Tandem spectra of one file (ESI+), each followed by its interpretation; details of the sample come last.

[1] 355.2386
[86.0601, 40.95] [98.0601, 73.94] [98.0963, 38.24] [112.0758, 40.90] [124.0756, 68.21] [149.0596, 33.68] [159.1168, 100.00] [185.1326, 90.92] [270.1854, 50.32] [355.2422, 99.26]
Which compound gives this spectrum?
Ion formula probably C22H31N2O2+. This scan alone may not settle the call. (p = 0.63). It comes off at 5.0 min.
Peak assignments: m/z 270.1854 C18H24NO+ (C4H7NO lost); m/z 185.1326 C14H17+; m/z 159.1168 C12H15+; m/z 149.0596 C9H9O2+; m/z 124.0756 C7H10NO+; m/z 112.0758 C6H10NO+; m/z 98.0963 C6H12N+; m/z 98.0601 C5H8NO+; m/z 86.0601 C4H8NO+

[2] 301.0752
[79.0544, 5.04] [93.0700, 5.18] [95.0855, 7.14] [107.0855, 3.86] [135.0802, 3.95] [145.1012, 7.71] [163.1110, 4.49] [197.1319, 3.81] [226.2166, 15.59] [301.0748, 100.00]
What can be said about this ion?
Ion formula probably C18H15NaOP+. This ion alone may not settle the call. It comes off at 4.8 min.

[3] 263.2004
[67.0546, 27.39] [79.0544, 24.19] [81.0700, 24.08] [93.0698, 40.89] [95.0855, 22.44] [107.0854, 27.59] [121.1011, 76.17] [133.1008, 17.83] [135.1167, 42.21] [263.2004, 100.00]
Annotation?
Tentatively the lipid FA 17:3;O (C17H28O3, [M+H-H2O]+). (p = 0.56). It comes off at 4.9 min.
Peak assignments: m/z 263.2004 C17H27O2+ precursor; m/z 135.1167 C10H15+; m/z 133.1008 C10H13+; m/z 121.1011 C9H13+; m/z 107.0854 C8H11+; m/z 95.0855 C7H11+; m/z 93.0698 C7H9+; m/z 81.0700 C6H9+; m/z 79.0544 C6H7+; m/z 67.0546 C5H7+

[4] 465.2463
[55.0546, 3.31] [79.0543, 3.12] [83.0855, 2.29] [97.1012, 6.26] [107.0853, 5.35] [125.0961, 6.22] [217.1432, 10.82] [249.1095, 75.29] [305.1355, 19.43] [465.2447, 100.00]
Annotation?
Likely formula C23H38O8 ([M+Na]+, ion C23H38NaO8+). This scan alone may not settle the call. (p = 0.77). It comes off at 4.8 min.
Peak assignments: m/z 465.2447 C23H38NaO8+ precursor; m/z 305.1355 C15H22NaO5+; m/z 249.1095 C12H18NaO4+; m/z 217.1432 C11H21O4+; m/z 125.0961 C8H13O+; m/z 107.0853 C8H11+; m/z 97.1012 C7H13+; m/z 79.0543 C6H7+; m/z 55.0546 C4H7+

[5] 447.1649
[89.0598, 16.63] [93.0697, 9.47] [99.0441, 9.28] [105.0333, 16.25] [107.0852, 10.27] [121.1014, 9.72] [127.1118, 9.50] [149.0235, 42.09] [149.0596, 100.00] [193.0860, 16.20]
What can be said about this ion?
Ion formula probably C23H27O9+. (p = 0.70). It comes off at 5.0 min.
Peak assignments: m/z 193.0860 C11H13O3+; m/z 149.0596 C9H9O2+; m/z 149.0235 C8H5O3+; m/z 127.1118 C8H15O+; m/z 121.1014 C9H13+; m/z 107.0852 C8H11+; m/z 105.0333 C7H5O+; m/z 99.0441 C5H7O2+; m/z 93.0697 C7H9+; m/z 89.0598 C4H9O2+
Chance of each structure for C23H26O9 [M+H]+: O=C(OCCOCCOC(=O)c1ccccc1C(=O)OCCOCCO)c1ccccc1 (in silico): 0.09; O=C(OCCOCCOCCOCCOC(=O)c1ccccc1C(=O)O)c1ccccc1 (in silico): 0.03; other: 0.88

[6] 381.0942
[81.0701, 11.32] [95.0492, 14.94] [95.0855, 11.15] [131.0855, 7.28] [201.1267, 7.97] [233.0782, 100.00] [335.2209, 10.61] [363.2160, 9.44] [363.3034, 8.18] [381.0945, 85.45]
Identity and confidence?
Ion formula probably C19H18NaO7+. (p = 0.67). It comes off at 4.9 min.
Peak assignments: m/z 381.0945 C19H18NaO7+ precursor; m/z 233.0782 C11H14NaO4+; m/z 131.0855 C10H11+; m/z 95.0855 C7H11+; m/z 95.0492 C6H7O+; m/z 81.0701 C6H9+

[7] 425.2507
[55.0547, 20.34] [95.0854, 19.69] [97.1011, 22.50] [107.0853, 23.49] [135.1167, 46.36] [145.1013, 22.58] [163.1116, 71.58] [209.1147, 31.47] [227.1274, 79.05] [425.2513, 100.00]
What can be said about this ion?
Likely formula C23H36O7 ([M+H]+, ion C23H37O7+). (p = 0.75). It comes off at 4.8 min.
Peak assignments: m/z 425.2513 C23H37O7+ precursor; m/z 227.1274 C12H19O4+; m/z 163.1116 C11H15O+; m/z 145.1013 C11H13+; m/z 135.1167 C10H15+; m/z 107.0853 C8H11+; m/z 97.1011 C7H13+; m/z 95.0854 C7H11+; m/z 55.0547 C4H7+

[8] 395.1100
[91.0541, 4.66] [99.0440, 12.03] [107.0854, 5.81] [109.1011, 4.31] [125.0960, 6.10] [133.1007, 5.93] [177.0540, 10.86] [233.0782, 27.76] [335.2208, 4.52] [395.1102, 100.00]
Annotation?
[M+Na]+ of C20H20O7; probably COc1cc(C(=O)C2(C)OC2(C)C(=O)c2ccc(O)c(OC)c2)ccc1O or a near isomer. (p = 0.72). It comes off at 5.0 min.
Peak assignments: m/z 395.1102 C20H20NaO7+ precursor; m/z 233.0782 C11H14NaO4+; m/z 177.0540 C10H9O3+; m/z 133.1007 C10H13+; m/z 125.0960 C8H13O+; m/z 109.1011 C8H13+; m/z 107.0854 C8H11+; m/z 99.0440 C5H7O2+; m/z 91.0541 C7H7+
Chance of each structure for C20H20O7 [M+Na]+: COc1cc(C(=O)C2(C)OC2(C)C(=O)c2ccc(O)c(OC)c2)ccc1O: 0.19; other: 0.81

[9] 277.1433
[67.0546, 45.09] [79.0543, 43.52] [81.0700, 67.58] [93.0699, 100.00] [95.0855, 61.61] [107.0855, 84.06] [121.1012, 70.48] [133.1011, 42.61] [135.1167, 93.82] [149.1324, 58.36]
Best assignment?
Ion formula probably C16H21O4+. (p = 0.84). It comes off at 4.9 min.
Peak assignments: m/z 149.1324 C11H17+; m/z 135.1167 C10H15+; m/z 133.1011 C10H13+; m/z 121.1012 C9H13+; m/z 107.0855 C8H11+; m/z 95.0855 C7H11+; m/z 93.0699 C7H9+; m/z 81.0700 C6H9+; m/z 79.0543 C6H7+; m/z 67.0546 C5H7+

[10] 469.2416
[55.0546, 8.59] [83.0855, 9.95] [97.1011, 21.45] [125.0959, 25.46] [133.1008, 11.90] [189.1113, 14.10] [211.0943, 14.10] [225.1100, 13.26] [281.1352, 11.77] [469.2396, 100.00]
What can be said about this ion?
Ion formula probably C22H38NaO9+. It comes off at 4.8 min.
Peak assignments: m/z 469.2396 C22H38NaO9+ precursor; m/z 281.1352 C13H22NaO5+; m/z 225.1100 C10H18NaO4+; m/z 211.0943 C9H16NaO4+; m/z 189.1113 C9H17O4+; m/z 133.1008 C10H13+; m/z 125.0959 C8H13O+; m/z 97.1011 C7H13+; m/z 83.0855 C6H11+; m/z 55.0546 C4H7+

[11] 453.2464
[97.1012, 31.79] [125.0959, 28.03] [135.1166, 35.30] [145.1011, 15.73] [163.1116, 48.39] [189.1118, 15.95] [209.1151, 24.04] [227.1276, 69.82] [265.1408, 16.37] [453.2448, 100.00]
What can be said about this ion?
The ion at 227.1276 would be the monomer if this is a proton-bound dimer. Low-mass fragments fit 163.1116 C11H15O+, 145.1011 C11H13+, 135.1166 C10H15+, 125.0959 C8H13O+, 97.1012 C7H13+. It comes off at 5.0 min.

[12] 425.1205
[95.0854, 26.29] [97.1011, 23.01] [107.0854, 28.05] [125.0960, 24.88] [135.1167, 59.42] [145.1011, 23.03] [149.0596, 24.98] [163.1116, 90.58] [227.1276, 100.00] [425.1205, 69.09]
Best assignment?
Candidate ion formulas, none certain: C16H26O11P+, score 0.65; C21H22NaO8+, score 0.29. If C16H26O11P+: main product ions: 227.1276 C12H19O4+, 163.1116 C11H15O+, 149.0596 C9H9O2+, 145.1011 C11H13+, 135.1167 C10H15+, 125.0960 C8H13O+, 107.0854 C8H11+, 97.1011 C7H13+, 95.0854 C7H11+. It comes off at 4.9 min.

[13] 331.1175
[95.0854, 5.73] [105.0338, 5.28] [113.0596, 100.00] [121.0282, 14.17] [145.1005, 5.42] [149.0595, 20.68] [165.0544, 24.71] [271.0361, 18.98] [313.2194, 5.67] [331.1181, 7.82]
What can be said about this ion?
Likely formula C18H18O6 ([M+H]+, ion C18H19O6+). This scan alone may not settle the call. (p = 0.72). It comes off at 4.9 min.
Peak assignments: m/z 331.1181 C18H19O6+ precursor; m/z 165.0544 C9H9O3+; m/z 149.0595 C9H9O2+; m/z 145.1005 C11H13+; m/z 121.0282 C7H5O2+; m/z 113.0596 C6H9O2+; m/z 105.0338 C7H5O+; m/z 95.0854 C7H11+
Chance of each structure for C18H18O6 [M+H]+: (4-methoxycarbonylphenyl)methyl 3,4-dimethoxybenzoate, COC(=O)c1ccc(COC(=O)c2ccc(OC)c(OC)c2)cc1: 0.10; methyl 4-(4-ethoxybenzoyl)oxy-3-methoxybenzoate, CCOc1ccc(C(=O)Oc2ccc(C(=O)OC)cc2OC)cc1: 0.06; (3-acetyloxyphenyl)methyl 2,6-dimethoxybenzoate, COc1cccc(OC)c1C(=O)OCc1cccc(OC(C)=O)c1: 0.03; other: 0.81

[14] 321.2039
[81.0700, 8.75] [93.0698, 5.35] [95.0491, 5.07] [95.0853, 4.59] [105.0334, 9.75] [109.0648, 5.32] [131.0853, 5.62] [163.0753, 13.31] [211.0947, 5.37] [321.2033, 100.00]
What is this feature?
Ion formula probably C17H30NaO4+. This ion alone may not settle the call. (p = 0.58). It comes off at 4.9 min.
Peak assignments: m/z 321.2033 C17H30NaO4+ precursor; m/z 211.0947 C9H16NaO4+; m/z 163.0753 C10H11O2+; m/z 131.0853 C10H11+; m/z 109.0648 C7H9O+; m/z 105.0334 C7H5O+; m/z 95.0853 C7H11+; m/z 95.0491 C6H7O+; m/z 93.0698 C7H9+; m/z 81.0700 C6H9+

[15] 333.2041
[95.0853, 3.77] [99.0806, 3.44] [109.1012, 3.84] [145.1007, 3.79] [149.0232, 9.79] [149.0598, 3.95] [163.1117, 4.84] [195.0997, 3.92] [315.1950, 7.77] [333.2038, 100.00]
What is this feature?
Ion formula probably C18H30NaO4+. This spectrum alone may not be enough to confirm it. (p = 0.51). It comes off at 5.0 min.
Peak assignments: m/z 333.2038 C18H30NaO4+ precursor; m/z 195.0997 C9H16NaO3+; m/z 163.1117 C11H15O+; m/z 149.0598 C9H9O2+; m/z 145.1007 C11H13+; m/z 109.1012 C8H13+; m/z 99.0806 C6H11O+; m/z 95.0853 C7H11+

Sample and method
Acquired on: Q Exactive
Method: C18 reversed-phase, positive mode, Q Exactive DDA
Run type: blank
Dataset: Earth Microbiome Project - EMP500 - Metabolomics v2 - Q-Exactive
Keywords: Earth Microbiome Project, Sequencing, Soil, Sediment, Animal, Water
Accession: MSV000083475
